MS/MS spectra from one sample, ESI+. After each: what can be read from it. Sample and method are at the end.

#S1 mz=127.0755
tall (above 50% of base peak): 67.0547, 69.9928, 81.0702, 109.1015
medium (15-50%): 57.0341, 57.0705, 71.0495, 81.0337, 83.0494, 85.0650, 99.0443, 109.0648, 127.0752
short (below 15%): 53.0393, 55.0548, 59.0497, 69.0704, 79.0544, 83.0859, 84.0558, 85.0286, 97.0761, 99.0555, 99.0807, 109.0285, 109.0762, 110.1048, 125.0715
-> Ion C7H11O2+, likely [M+H]+ of C7H10O2; structure open. RT 6 s.
Peaks: 53.0393 = C4H5+ loss of C3H6O2; 55.0548 = C4H7+ loss of C3H4O2; 57.0341 = C3H5O+ loss of C4H6O; 57.0705 = C4H9+ loss of C3H2O2; 67.0547 = C5H7+ loss of C2H4O2; 69.0704 = C5H9+ loss of C2H2O2; 71.0495 = C4H7O+ loss of C3H4O; 79.0544 = C6H7+ loss of CH4O2; 81.0337 = C5H5O+ loss of C2H6O; 81.0702 = C6H9+ loss of CH2O2; 83.0494 = C5H7O+ loss of C2H4O; 83.0859 = C6H11+ loss of CO2; 85.0286 = C4H5O2+ loss of C3H6; 85.0650 = C5H9O+ loss of C2H2O; 99.0443 = C5H7O2+ loss of C2H4; 99.0807 = C6H11O+ loss of CO; 109.0648 = C7H9O+ loss of H2O; 127.0752 = precursor

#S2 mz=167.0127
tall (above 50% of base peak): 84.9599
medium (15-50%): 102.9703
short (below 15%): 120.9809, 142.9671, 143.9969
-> Likely inorganic or metal-containing ion. RT 35 s.

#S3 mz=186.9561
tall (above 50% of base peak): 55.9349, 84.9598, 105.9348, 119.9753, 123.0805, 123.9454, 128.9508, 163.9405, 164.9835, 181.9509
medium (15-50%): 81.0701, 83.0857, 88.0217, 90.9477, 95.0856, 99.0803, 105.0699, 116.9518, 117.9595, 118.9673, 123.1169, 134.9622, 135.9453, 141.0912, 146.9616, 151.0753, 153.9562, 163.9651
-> Likely inorganic or metal-containing ion. RT 36 s.

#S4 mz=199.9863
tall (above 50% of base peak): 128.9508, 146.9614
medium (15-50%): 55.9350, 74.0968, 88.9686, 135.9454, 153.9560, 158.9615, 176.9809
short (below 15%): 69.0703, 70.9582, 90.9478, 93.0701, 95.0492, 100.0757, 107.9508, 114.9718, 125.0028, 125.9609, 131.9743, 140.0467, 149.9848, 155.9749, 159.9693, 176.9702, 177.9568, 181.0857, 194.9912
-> Likely inorganic or metal-containing ion. RT 37 s.

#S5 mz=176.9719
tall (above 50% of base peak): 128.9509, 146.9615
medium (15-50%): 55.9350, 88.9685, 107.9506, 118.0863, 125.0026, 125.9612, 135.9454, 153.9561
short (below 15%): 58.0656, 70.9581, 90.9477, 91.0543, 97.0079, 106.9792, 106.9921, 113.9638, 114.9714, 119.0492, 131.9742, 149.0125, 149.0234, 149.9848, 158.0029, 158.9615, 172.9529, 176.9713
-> Likely inorganic or metal-containing ion. RT 38 s.

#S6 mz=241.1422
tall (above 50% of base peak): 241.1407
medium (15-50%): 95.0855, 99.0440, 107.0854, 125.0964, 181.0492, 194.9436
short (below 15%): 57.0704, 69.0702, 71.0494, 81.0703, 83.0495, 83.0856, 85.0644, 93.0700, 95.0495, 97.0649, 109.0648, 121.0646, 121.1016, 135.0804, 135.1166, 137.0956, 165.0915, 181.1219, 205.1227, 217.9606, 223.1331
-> Losses from the precursor: H2O to 223.1331, C2H4O2 to 181.1219, C6H10O4 to 95.0855. Tentative formulas, best first: C13H21O4+ (84% of fragment height). Top candidate: [M+H]+ of C13H20O4. If C13H21O4+: fragment formulas: 223.1331 C13H19O3+, 205.1227 C13H17O2+, 181.1219 C11H17O2+, 165.0915 C10H13O2+, 137.0956 C9H13O+, 135.1166 C10H15+, 135.0804 C9H11O+, 125.0964 C8H13O+, 121.1016 C9H13+, 121.0646 C8H9O+, 109.0648 C7H9O+, 107.0854 C8H11+, 99.0440 C5H7O2+, 97.0649 C6H9O+, 95.0855 C7H11+, 95.0495 C6H7O+, 93.0700 C7H9+, 85.0644 C5H9O+, 83.0856 C6H11+, 83.0495 C5H7O+, 81.0703 C6H9+, 71.0494 C4H7O+, 69.0702 C5H9+, 57.0704 C4H9+. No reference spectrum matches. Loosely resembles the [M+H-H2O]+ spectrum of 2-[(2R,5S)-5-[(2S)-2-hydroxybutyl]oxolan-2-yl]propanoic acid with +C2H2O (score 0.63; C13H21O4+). RT 38 s.

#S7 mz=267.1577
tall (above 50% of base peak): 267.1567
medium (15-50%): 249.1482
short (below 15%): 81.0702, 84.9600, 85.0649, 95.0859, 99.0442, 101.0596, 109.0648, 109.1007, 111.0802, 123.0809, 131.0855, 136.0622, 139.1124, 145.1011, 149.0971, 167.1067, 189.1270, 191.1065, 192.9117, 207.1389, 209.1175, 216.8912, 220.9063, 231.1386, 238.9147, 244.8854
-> Losses from the precursor: H2O to 249.1482. Fragments with one fitting formula: 145.1011 C11H13+, 139.1124 C9H15O+, 131.0855 C10H11+, 109.1007 C8H13+, 95.0859 C7H11+, 81.0702 C6H9+. Formula: undetermined. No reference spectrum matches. RT 38 s.

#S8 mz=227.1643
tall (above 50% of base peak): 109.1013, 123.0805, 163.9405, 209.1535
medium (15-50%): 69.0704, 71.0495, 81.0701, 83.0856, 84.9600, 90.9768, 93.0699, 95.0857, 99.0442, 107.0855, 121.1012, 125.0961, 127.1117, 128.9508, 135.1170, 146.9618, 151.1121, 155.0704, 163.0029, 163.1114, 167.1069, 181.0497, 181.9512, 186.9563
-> Ion C13H23O3+, likely [M+H]+ of C13H22O3; structure open. This scan alone may not settle the call. RT 38 s.
Peaks: 69.0704 = C5H9+ loss of C8H14O3; 71.0495 = C4H7O+ loss of C9H16O2; 81.0701 = C6H9+ loss of C7H14O3; 83.0856 = C6H11+ loss of C7H12O3; 93.0699 = C7H9+ loss of C6H14O3; 95.0857 = C7H11+ loss of C6H12O3; 99.0442 = C5H7O2+ loss of C8H16O; 107.0855 = C8H11+ loss of C5H12O3; 109.1013 = C8H13+ loss of C5H10O3; 121.1012 = C9H13+ loss of C4H10O3; 123.0805 = C8H11O+ loss of C5H12O2; 125.0961 = C8H13O+ loss of C5H10O2; 127.1117 = C8H15O+ loss of C5H8O2; 135.1170 = C10H15+ loss of C3H8O3; 151.1121 = C10H15O+ loss of C3H8O2; 155.0704 = C8H11O3+ loss of C5H12; 163.1114 = C11H15O+ loss of C2H8O2; 167.1069 = C10H15O2+ loss of C3H8O; 209.1535 = C13H21O2+ loss of H2O

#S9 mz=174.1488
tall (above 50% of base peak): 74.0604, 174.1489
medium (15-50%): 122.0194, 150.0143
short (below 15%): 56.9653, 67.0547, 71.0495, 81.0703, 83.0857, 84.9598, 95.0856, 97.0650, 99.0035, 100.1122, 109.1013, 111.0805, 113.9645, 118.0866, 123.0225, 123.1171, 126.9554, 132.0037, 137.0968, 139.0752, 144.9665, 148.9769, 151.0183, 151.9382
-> [M+H]+ of C9H19NO2; a weak lead is CC1(C)CC(O)CC(C)(C)N1O or something close to it. RT 39 s.
Possible structures for C9H19NO2 [M+H]+ (probability): CC1(C)CC(O)CC(C)(C)N1O (0.36); none of these (0.64)
Peaks: 67.0547 = C5H7+ loss of C4H13NO2; 71.0495 = C4H7O+ loss of C5H13NO; 74.0604 = C3H8NO+ loss of C6H12O; 81.0703 = C6H9+ loss of C3H11NO2; 83.0857 = C6H11+ loss of C3H9NO2; 95.0856 = C7H11+ loss of C2H9NO2; 97.0650 = C6H9O+ loss of C3H11NO; 100.1122 = C6H14N+ loss of C3H6O2; 109.1013 = C8H13+ loss of CH7NO2; 111.0805 = C7H11O+ loss of C2H9NO; 118.0866 = C5H12NO2+ loss of C4H8; 174.1489 = precursor

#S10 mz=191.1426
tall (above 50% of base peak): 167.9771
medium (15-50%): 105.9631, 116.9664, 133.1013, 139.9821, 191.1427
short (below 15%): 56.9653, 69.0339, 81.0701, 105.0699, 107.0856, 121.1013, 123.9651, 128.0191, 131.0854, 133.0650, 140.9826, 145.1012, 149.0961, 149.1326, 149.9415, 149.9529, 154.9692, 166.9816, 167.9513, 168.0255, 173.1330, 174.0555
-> Composition C13H19O+; not identified further. This scan alone may not settle the call. Some main peaks are unassigned, so the spectrum may be mixed. RT 39 s.

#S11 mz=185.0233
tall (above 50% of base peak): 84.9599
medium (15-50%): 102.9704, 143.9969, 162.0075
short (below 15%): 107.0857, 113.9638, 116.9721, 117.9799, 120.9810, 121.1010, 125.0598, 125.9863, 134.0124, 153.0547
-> Likely calcium adduct ion: CaC6H8N3Na+. RT 40 s.

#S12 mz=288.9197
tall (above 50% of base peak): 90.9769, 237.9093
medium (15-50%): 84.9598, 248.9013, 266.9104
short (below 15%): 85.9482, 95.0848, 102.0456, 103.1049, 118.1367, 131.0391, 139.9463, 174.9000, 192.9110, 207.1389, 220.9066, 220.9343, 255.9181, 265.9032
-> Likely inorganic or metal-containing ion. RT 41 s.

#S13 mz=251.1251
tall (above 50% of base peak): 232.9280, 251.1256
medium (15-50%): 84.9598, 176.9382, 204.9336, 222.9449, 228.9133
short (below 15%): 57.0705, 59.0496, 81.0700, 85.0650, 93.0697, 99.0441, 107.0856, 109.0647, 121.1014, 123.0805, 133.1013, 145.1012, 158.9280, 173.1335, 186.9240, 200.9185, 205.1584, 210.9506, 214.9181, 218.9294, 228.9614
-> Likely inorganic or metal-containing ion. RT 46 s.

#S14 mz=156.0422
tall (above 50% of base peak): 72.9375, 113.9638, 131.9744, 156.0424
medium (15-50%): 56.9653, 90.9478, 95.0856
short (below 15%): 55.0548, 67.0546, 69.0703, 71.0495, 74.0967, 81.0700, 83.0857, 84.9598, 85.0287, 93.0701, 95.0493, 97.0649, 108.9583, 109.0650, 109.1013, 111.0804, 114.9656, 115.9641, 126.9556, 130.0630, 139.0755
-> Ion formula probably C8H7NNaO+. Another ion of the same compound would help confirm this. Some main peaks are unassigned, so the spectrum may be mixed. RT 48 s.

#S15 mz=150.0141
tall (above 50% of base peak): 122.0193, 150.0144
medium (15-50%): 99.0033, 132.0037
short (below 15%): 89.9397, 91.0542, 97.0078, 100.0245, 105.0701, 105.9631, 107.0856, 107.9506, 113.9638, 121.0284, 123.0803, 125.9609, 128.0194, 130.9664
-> Losses from the precursor: H2O to 132.0037, CO to 122.0193. Formula: undetermined. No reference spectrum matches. RT 50 s.

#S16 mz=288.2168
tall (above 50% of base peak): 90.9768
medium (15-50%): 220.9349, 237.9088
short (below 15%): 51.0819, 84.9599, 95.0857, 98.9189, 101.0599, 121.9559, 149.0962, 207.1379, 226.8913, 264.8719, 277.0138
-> Likely inorganic or metal-containing ion. RT 53 s.

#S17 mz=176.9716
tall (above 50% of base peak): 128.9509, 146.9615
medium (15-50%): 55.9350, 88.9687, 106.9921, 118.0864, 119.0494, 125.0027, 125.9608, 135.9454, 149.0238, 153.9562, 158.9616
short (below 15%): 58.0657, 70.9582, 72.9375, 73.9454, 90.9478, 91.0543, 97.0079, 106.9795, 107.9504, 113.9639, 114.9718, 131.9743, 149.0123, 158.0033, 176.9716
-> Likely inorganic or metal-containing ion. RT 60 s.

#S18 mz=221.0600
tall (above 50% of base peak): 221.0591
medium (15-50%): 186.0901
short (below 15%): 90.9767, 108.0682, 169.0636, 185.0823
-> Ion C10H10ClN4+, likely [M+H]+ of C10H9ClN4; structure open. This scan alone may not settle the call. RT 61 s.
Possible structures for C10H9ClN4 [M+H]+ (probability): 4-N-(6-chloropyridazin-3-yl)benzene-1,4-diamine, Nc1ccc(Nc2ccc(Cl)nn2)cc1 (0.21); 4-N-(5-chloropyrimidin-2-yl)benzene-1,4-diamine, Nc1ccc(Nc2ncc(Cl)cn2)cc1 (0.03); none of these (0.76)
Peaks: 185.0823 = C10H9N4+ loss of HCl; 186.0901 = C10H10N4+•; 221.0591 = precursor

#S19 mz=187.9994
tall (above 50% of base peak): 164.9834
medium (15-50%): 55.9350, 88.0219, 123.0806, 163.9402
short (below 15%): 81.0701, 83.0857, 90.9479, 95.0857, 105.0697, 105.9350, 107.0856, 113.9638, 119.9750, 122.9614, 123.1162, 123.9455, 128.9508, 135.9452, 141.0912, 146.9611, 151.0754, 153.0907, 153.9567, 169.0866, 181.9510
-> Likely inorganic or metal-containing ion. This scan alone may not settle the call. RT 66 s.

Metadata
Instrument: Q Exactive
Method: C18 positive ESI, Q Exactive
Run type: blank
Study: Amerindians UrbanizationGradient
